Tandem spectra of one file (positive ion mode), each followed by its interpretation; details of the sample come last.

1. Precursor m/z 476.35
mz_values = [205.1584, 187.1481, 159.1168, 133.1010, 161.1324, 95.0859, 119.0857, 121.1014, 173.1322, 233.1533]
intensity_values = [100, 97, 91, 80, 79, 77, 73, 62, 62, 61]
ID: Small ions: 173.1322 C13H17+, 161.1324 C12H17+, 119.0857 C9H11+, 95.0859 C7H11+. tR 4.5 min.

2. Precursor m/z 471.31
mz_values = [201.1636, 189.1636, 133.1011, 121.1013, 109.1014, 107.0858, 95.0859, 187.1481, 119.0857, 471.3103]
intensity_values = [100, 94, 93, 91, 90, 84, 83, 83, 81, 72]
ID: Small ions: 119.0857 C9H11+, 109.1014 C8H13+, 107.0858 C8H11+, 95.0859 C7H11+. tR 4.5 min.

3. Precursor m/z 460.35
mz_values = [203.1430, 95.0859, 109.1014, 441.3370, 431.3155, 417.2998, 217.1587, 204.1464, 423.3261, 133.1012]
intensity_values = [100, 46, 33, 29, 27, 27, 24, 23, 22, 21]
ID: C29H47O4+; most likely C29H46O4 as [M+H]+. No structure assigned. The selected precursor is its M+1 isotope peak. (p = 0.80). tR 4.5 min.

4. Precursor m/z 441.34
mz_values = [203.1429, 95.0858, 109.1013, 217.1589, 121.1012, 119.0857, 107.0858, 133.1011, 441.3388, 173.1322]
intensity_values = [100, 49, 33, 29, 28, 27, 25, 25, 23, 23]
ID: Small ions: 173.1322 C13H17+, 119.0857 C9H11+, 109.1013 C8H13+, 107.0858 C8H11+, 95.0858 C7H11+. tR 4.5 min.

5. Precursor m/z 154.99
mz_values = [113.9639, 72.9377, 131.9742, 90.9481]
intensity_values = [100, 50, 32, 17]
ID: Likely inorganic or metal-containing ion. (p = 0.80). tR 4.5 min.

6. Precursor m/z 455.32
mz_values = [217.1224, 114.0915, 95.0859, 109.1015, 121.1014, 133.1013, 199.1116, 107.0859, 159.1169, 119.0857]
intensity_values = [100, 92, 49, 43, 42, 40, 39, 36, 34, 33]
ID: Small ions: 119.0857 C9H11+, 109.1015 C8H13+, 107.0859 C8H11+, 95.0859 C7H11+. tR 4.5 min.

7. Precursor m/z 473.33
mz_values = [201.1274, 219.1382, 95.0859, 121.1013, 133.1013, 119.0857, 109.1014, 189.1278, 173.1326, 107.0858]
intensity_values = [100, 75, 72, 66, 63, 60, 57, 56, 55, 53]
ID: Small ions: 173.1326 C13H17+, 119.0857 C9H11+, 109.1014 C8H13+, 107.0858 C8H11+, 95.0859 C7H11+. tR 4.5 min.

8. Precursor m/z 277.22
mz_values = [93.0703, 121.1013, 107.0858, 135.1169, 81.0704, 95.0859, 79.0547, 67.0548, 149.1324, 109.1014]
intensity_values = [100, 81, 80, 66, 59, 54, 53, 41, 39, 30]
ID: Small ions: 67.0548 C5H7+. tR 4.5 min.

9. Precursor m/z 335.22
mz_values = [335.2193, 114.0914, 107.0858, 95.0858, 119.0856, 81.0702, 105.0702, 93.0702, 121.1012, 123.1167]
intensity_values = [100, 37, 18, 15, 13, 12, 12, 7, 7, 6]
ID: Small ions: 119.0856 C9H11+, 107.0858 C8H11+, 105.0702 C8H9+, 95.0858 C7H11+, 93.0702 C7H9+, 81.0702 C6H9+. tR 4.6 min.

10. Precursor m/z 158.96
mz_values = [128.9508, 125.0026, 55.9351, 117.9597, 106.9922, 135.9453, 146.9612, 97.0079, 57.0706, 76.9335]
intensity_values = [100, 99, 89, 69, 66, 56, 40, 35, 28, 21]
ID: Probably not a sample metabolite as such: calcium adduct ion, CaC4H2NO2Na+. (p = 0.69). tR 4.6 min.

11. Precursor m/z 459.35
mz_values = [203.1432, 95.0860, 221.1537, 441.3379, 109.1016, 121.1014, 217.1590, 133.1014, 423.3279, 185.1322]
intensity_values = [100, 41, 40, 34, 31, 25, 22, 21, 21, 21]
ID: Small ions: 109.1016 C8H13+, 95.0860 C7H11+. tR 4.6 min.

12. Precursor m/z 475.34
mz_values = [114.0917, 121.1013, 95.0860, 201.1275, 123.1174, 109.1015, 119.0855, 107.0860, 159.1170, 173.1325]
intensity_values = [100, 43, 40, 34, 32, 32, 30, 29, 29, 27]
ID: Small ions: 173.1325 C13H17+, 119.0855 C9H11+, 114.0917 C6H12NO+, 109.1015 C8H13+, 107.0860 C8H11+, 95.0860 C7H11+. tR 4.6 min.

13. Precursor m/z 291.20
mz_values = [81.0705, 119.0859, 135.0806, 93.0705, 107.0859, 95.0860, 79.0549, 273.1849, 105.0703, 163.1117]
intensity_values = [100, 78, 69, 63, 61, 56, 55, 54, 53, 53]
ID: Small ions: 81.0705 C6H9+, 79.0549 C6H7+. tR 4.6 min.

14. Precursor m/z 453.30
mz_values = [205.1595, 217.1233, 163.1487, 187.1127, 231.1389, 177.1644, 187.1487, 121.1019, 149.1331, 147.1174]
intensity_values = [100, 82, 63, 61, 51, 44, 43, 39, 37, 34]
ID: Small ions: 163.1487 C12H19+, 149.1331 C11H17+. tR 4.6 min.

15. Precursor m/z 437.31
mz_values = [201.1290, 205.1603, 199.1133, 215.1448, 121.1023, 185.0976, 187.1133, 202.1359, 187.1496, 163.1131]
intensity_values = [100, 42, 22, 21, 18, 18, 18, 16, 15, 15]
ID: Unassigned. tR 4.6 min.

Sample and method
Sample origin: Euphorbiaceae
Instrument: Q-Exactive Plus
Preparation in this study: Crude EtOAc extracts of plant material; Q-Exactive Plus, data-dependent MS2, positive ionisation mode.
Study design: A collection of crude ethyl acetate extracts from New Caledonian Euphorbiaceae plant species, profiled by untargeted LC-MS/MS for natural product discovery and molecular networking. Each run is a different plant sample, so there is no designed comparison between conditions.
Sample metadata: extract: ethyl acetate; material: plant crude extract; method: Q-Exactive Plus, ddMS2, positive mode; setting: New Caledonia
Data set: New Caledonian Euphorbiaceae part1
Tags: euphorbiaceae, new-caledonia
MassIVE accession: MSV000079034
